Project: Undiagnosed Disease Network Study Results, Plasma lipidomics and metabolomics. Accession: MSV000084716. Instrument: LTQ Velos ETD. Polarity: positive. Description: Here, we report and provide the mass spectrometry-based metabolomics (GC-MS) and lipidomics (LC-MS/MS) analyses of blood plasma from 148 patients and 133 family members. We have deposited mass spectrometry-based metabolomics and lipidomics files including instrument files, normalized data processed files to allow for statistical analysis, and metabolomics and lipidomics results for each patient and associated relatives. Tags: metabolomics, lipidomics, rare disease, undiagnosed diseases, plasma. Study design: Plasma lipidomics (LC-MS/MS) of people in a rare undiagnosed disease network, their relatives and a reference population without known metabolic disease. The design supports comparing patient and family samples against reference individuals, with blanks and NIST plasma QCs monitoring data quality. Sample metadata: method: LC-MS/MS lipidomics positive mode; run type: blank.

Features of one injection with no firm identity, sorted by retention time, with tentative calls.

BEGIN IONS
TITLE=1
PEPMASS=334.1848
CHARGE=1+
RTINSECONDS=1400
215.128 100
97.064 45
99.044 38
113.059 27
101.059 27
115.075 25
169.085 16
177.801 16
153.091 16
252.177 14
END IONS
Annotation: Candidate ion formulas, none certain: C15H28NO7+ (62% of fragment height). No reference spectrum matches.

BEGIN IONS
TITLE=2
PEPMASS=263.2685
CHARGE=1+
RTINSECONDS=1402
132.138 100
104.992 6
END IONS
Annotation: Ion formula probably C14H35N2O2+.
Peaks:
132.138 C7H18NO+

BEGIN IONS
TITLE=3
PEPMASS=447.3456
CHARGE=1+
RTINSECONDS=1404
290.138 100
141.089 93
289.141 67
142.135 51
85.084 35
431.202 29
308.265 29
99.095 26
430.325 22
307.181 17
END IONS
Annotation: Ion formula probably C28H47O4+. This scan alone may not settle the call. Much of the strong signal is not assigned to this ion.

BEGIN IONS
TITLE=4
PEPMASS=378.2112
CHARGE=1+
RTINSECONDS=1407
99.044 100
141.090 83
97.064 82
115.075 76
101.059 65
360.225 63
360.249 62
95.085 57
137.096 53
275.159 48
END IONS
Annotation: Ion formula probably C17H32NO8+. This scan alone may not settle the call.
Peaks:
141.090 C8H13O2+
137.096 C9H13O+
115.075 C6H11O2+
101.059 C5H9O2+
99.044 C5H7O2+
97.064 C6H9O+
95.085 C7H11+

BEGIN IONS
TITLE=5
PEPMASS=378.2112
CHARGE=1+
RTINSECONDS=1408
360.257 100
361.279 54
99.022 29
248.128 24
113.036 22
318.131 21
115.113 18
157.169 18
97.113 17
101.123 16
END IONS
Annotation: Ion formula probably C17H32NO8+. This scan alone may not settle the call.

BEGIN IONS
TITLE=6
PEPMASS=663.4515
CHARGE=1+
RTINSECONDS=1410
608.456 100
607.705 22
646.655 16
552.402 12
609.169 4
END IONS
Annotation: Ion formula C42H64O4P+; adduct and structure open. This scan alone may not settle the call. Much of the strong signal is not assigned to this ion.

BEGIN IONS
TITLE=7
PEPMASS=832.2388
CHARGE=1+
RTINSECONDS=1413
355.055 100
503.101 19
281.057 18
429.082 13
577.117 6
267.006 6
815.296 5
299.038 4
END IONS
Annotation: Reads as siloxane background ion. This scan alone may not settle the call.

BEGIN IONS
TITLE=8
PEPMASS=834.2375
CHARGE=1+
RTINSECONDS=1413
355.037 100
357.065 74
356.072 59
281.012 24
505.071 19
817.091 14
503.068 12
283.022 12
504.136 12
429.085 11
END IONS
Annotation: Reads as siloxane background ion. This scan alone may not settle the call.

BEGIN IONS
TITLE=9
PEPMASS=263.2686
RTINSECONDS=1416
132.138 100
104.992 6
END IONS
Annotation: Ion formula probably C14H35N2O2+.
Peaks:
132.138 C7H18NO+

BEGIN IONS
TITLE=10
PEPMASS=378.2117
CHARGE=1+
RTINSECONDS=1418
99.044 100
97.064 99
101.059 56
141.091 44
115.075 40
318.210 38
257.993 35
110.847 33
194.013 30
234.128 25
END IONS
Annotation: Ion formula probably C17H32NO8+. This scan alone may not settle the call.
Peaks:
141.091 C8H13O2+
115.075 C6H11O2+
101.059 C5H9O2+
99.044 C5H7O2+
97.064 C6H9O+

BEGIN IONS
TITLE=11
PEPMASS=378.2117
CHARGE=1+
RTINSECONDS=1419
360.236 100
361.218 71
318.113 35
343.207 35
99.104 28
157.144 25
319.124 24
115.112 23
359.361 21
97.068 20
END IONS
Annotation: Ion formula probably C17H32NO8+. This scan alone may not settle the call.

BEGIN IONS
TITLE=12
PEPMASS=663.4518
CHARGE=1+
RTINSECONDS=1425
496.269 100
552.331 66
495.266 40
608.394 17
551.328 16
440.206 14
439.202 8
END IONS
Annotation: Likely Tris(2,4-di-tert-butylphenyl)phosphate, CC(C)(C)c1ccc(OP(=O)(Oc2ccc(C(C)(C)C)cc2C(C)(C)C)Oc2ccc(C(C)(C)C)cc2C(C)(C)C)c(C(C)(C)C)c1 (C42H63O4P, [M+H]+).

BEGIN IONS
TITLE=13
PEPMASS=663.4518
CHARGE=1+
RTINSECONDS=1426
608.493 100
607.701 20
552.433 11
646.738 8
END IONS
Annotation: Ion formula C42H64O4P+; adduct and structure open. This scan alone may not settle the call. Much of the strong signal is not assigned to this ion.

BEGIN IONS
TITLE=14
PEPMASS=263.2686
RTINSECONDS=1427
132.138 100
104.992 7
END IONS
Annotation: Ion formula probably C14H35N2O2+.
Peaks:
132.138 C7H18NO+

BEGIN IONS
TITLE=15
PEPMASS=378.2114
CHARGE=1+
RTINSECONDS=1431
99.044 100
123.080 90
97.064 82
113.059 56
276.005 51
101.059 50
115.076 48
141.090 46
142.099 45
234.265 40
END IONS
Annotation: Ion formula probably C17H32NO8+. This scan alone may not settle the call.
Peaks:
141.090 C8H13O2+
123.080 C8H11O+
115.076 C6H11O2+
113.059 C6H9O2+
101.059 C5H9O2+
99.044 C5H7O2+
97.064 C6H9O+

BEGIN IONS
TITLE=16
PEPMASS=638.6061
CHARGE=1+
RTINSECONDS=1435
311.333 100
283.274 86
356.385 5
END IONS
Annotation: Ion formula probably C40H80NO4+. This scan alone may not settle the call.

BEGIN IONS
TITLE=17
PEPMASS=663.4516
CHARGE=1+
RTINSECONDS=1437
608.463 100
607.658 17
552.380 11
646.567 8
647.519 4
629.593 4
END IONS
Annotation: Ion formula C42H64O4P+; adduct and structure open. This scan alone may not settle the call. Much of the strong signal is not assigned to this ion.

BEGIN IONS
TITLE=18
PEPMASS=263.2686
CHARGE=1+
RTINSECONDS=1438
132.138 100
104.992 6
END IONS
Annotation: Ion formula probably C14H35N2O2+.
Peaks:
132.138 C7H18NO+

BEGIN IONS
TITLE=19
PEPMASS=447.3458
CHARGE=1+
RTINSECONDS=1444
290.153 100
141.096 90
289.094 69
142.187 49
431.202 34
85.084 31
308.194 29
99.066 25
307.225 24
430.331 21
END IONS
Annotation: Ion formula probably C28H47O4+. Much of the strong signal is not assigned to this ion.

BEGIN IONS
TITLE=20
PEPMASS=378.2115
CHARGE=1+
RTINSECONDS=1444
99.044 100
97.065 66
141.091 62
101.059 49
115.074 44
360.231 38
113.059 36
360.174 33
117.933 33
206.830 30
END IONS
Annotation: Ion formula probably C17H32NO8+. This scan alone may not settle the call.
Peaks:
141.091 C8H13O2+
113.059 C6H9O2+
101.059 C5H9O2+
99.044 C5H7O2+
97.065 C6H9O+

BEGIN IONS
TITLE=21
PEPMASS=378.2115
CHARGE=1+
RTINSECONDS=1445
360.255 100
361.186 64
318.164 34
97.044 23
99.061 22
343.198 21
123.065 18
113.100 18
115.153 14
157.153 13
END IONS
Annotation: Ion formula probably C17H32NO8+. This scan alone may not settle the call.

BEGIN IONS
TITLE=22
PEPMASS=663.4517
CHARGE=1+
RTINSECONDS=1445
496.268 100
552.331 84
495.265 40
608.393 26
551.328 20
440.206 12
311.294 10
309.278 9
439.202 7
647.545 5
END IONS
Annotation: Likely Tris(2,4-di-tert-butylphenyl)phosphate, CC(C)(C)c1ccc(OP(=O)(Oc2ccc(C(C)(C)C)cc2C(C)(C)C)Oc2ccc(C(C)(C)C)cc2C(C)(C)C)c(C(C)(C)C)c1 (C42H63O4P, [M+H]+). Much of the strong signal is not assigned to this ion.

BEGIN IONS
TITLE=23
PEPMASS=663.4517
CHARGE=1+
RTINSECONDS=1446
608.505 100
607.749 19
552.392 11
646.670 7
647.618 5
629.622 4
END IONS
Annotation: Ion formula C42H64O4P+; adduct and structure open. This scan alone may not settle the call. Much of the strong signal is not assigned to this ion.

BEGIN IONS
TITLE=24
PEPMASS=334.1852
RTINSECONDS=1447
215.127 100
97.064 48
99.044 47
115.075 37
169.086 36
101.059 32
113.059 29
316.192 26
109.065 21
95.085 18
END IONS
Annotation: Candidate ion formulas, none certain: C15H28NO7+ (82% of fragment height). Under C15H28NO7+: fragment formulas: 215.127 C11H19O4+, 169.086 C9H13O3+, 115.075 C6H11O2+, 113.059 C6H9O2+, 109.065 C7H9O+, 101.059 C5H9O2+, 99.044 C5H7O2+, 97.064 C6H9O+, 95.085 C7H11+. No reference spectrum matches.

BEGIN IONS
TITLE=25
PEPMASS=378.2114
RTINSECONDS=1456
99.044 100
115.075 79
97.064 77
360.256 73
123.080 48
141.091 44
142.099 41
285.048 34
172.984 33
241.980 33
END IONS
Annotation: Ion formula probably C17H32NO8+. This scan alone may not settle the call.
Peaks:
141.091 C8H13O2+
123.080 C8H11O+
115.075 C6H11O2+
99.044 C5H7O2+
97.064 C6H9O+

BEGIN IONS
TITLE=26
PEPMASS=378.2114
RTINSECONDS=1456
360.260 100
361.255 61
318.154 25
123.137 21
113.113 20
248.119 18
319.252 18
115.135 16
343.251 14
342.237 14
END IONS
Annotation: Ion formula probably C17H32NO8+. This scan alone may not settle the call.

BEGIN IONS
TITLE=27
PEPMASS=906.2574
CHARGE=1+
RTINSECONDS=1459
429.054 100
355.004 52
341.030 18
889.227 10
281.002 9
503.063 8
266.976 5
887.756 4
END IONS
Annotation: Reads as siloxane background ion. This scan alone may not settle the call.

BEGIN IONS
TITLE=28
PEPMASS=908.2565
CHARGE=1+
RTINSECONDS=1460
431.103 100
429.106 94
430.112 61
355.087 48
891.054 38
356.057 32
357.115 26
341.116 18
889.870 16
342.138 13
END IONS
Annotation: Reads as siloxane background ion. This scan alone may not settle the call.

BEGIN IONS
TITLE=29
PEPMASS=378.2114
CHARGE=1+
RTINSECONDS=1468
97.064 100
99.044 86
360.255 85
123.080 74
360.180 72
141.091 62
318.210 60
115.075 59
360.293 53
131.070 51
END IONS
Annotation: Ion formula probably C17H32NO8+. This scan alone may not settle the call.
Peaks:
360.180 C17H28O8+•
141.091 C8H13O2+
131.070 C6H11O3+
123.080 C8H11O+
115.075 C6H11O2+
99.044 C5H7O2+
97.064 C6H9O+

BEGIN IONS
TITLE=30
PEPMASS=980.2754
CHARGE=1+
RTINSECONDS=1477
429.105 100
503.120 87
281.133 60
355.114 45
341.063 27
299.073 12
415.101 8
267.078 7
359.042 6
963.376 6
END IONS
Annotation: Ion C45H51NNaO22+, likely [M+Na]+ of C45H51NO22; structure open. This scan alone may not settle the call.
Peaks:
429.105 C18H21O12+
299.073 C11H16NaO8+
281.133 C22H17+

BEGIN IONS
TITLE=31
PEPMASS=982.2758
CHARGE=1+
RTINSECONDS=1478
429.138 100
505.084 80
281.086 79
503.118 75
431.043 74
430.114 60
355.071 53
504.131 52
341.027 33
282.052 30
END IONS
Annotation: Ion formula probably C43H52NO25+. This scan alone may not settle the call.
Peaks:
504.131 C27H22NO9+
503.118 C24H23O12+
430.114 C21H20NO9+
429.138 C19H25O11+
355.071 C8H19O15+
282.052 C16H10O5+•
281.086 C10H17O9+

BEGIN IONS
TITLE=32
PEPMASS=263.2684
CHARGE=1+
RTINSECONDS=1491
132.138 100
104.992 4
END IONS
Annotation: Ion formula probably C14H35N2O2+.
Peaks:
132.138 C7H18NO+

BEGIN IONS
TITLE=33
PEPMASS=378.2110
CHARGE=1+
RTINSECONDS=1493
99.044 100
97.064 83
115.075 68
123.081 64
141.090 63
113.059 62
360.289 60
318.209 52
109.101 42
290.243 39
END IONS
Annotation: Ion formula probably C17H32NO8+. This scan alone may not settle the call.
Peaks:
141.090 C8H13O2+
123.081 C8H11O+
115.075 C6H11O2+
113.059 C6H9O2+
109.101 C8H13+
99.044 C5H7O2+
97.064 C6H9O+

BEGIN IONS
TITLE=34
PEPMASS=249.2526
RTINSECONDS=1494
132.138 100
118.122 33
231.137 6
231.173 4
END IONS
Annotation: Low-mass fragments fit 132.138 C7H18NO+, 118.122 C6H16NO+. Formula: undetermined. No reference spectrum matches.
